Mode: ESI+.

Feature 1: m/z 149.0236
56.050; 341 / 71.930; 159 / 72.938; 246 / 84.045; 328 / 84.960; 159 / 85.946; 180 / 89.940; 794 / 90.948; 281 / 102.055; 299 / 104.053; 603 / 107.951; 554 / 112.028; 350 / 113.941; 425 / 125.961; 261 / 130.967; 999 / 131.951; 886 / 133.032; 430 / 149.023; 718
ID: The ion is C8H5O3+. Possibly formed in the source. Much of the strong signal is not assigned to this ion. Elutes at 81 s.

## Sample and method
Source: Mus musculus
Mass spectrometer: Q-Exactive
Study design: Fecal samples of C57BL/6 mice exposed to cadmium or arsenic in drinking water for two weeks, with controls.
Method: nanoLC Q-Exactive positive DDA
Medium: drinking water
Time: 2 weeks exposure
Strain: C57BL/6
Material: feces
Project: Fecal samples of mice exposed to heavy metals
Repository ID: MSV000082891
